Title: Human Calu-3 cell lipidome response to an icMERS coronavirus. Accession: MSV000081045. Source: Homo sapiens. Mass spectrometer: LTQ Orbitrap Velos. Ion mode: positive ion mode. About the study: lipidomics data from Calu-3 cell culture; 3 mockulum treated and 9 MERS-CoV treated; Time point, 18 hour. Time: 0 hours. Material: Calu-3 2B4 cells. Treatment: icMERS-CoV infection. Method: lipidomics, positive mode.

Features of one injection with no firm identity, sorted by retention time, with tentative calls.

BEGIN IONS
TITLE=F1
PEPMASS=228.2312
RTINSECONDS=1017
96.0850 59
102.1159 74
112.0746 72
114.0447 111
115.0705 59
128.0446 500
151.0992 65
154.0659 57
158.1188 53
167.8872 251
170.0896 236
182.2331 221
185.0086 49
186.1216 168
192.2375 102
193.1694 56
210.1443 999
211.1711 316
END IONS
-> Best ion formula, uncertain: C14H30NO+. Much of the strong signal is not assigned to this ion.

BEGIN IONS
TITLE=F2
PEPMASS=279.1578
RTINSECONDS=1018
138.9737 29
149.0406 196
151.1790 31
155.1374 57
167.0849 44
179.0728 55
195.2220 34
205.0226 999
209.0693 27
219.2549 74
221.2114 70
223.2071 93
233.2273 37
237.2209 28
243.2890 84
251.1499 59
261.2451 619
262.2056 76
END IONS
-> Best ion formula, uncertain: C16H23O4+. This scan alone may not settle the call. Much of the strong signal is not assigned to this ion.

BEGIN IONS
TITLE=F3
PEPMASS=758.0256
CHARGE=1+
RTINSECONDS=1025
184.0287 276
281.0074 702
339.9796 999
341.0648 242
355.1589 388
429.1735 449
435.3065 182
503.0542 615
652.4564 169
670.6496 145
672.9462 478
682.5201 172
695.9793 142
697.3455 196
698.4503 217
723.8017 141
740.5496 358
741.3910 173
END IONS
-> Likely siloxane background ion. This scan alone may not settle the call.

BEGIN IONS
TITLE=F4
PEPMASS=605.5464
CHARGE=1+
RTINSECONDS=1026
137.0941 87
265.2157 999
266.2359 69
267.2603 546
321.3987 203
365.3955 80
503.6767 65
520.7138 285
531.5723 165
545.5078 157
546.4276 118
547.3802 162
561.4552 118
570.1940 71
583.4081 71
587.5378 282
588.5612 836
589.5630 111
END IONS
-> Best ion formula, uncertain: C39H73O4+.

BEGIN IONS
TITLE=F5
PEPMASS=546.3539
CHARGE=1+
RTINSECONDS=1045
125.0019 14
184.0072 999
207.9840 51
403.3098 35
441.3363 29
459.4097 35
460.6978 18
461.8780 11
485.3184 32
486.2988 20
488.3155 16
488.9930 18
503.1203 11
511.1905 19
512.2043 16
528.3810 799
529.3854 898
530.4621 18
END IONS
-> Best ion formula, uncertain: C28H53NO7P+. This scan alone may not settle the call. Much of the strong signal is not assigned to this ion.

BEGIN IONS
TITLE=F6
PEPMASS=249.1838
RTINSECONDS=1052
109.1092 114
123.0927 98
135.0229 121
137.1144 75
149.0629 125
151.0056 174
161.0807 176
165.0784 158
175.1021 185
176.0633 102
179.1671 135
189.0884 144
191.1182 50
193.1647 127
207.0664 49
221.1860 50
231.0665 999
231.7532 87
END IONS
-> The ion is C16H25O2+. This scan alone may not settle the call. Much of the strong signal is not assigned to this ion.

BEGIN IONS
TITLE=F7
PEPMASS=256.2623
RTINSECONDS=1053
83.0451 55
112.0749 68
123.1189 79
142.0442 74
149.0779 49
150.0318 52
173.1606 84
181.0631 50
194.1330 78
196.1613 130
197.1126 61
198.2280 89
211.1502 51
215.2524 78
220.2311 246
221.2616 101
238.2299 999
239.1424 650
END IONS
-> Best ion formula, uncertain: C16H34NO+. Much of the strong signal is not assigned to this ion.

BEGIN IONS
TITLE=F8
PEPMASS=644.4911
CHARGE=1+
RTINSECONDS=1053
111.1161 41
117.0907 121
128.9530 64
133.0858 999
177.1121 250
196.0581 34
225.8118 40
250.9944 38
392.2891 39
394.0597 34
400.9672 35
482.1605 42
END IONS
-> [M+NH4]+ of C32H66O11; a weak lead is CCCCCCCCCCCCOCCOCCOCCOCCOCCOCCOCCOCCOCCOCCO or something close to it.
Ranked candidates for C32H66O11 [M+NH4]+: 0.67 CCCCCCCCCCCCOCCOCCOCCOCCOCCOCCOCCOCCOCCOCCO; 0.33 none of these
Peak formulas, by exact mass: 177.1121 = C8H17O4+; 133.0858 = C6H13O3+; 117.0907 = C6H13O2+; 111.1161 = C8H15+

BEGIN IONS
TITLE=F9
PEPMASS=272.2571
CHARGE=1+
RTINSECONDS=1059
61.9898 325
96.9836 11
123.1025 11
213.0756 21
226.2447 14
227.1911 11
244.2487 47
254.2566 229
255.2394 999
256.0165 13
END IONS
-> Best ion formula, uncertain: C16H34NO2+. This scan alone may not settle the call. Much of the strong signal is not assigned to this ion.

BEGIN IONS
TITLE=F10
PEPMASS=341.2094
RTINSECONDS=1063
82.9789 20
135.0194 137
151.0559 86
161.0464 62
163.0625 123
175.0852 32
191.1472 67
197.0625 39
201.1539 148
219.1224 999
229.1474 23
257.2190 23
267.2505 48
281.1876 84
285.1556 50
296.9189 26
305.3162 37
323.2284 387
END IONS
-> The ion is C22H29O3+. This scan alone may not settle the call. Much of the strong signal is not assigned to this ion.

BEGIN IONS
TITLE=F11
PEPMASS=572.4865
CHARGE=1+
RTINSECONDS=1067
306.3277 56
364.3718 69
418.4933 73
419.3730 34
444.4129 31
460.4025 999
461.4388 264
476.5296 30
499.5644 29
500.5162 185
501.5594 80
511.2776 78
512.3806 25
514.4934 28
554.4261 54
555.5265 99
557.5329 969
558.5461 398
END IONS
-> Best ion formula, uncertain: C33H66NO6+. This scan alone may not settle the call.

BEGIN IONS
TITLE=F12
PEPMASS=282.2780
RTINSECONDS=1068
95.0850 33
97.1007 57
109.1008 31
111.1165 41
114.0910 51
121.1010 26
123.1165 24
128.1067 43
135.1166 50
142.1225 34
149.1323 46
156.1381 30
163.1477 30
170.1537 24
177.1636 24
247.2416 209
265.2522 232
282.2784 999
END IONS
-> A weak lead: FA 18:1 amide, C18H35NO, [M+H]+.
Peak formulas, by exact mass: 282.2784 = precursor; 265.2522 = C18H33O+ loss of NH3; 247.2416 = C18H31+ loss of H2O + NH3; 170.1537 = C10H20NO+ loss of C8H16; 156.1381 = C9H18NO+ loss of C9H18; 149.1323 = C11H17+ loss of C7H19NO; 142.1225 = C8H16NO+ loss of C10H20; 135.1166 = C10H15+ loss of C8H21NO; 128.1067 = C7H14NO+ loss of C11H22; 123.1165 = C9H15+ loss of C9H21NO; 121.1010 = C9H13+ loss of C9H23NO; 114.0910 = C6H12NO+ loss of C12H24; 111.1165 = C8H15+ loss of C10H21NO; 109.1008 = C8H13+ loss of C10H23NO; 97.1007 = C7H13+ loss of C11H23NO; 95.0850 = C7H11+ loss of C11H25NO

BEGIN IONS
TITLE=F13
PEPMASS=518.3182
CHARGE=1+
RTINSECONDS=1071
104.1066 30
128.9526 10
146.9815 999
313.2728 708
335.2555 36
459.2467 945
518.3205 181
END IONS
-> A weak lead: LPC 16:0, C24H50NO7P, [M+Na]+.
Peak formulas, by exact mass: 518.3205 = precursor; 459.2467 = C21H41NaO7P+ loss of C3H9N; 313.2728 = C19H37O3+; 146.9815 = C2H5NaO4P+

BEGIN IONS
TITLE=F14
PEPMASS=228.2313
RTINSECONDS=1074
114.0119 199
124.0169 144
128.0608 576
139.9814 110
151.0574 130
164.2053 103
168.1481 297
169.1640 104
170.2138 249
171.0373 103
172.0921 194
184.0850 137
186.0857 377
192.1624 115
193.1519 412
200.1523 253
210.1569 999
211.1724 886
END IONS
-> Best ion formula, uncertain: C14H30NO+. Much of the strong signal is not assigned to this ion.

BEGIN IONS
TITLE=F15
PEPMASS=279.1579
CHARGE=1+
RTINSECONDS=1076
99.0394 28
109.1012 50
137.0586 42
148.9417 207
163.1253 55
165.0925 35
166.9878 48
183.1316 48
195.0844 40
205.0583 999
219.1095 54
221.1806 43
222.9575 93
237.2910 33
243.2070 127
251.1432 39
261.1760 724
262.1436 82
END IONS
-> The ion is C16H23O4+. This scan alone may not settle the call. Much of the strong signal is not assigned to this ion.
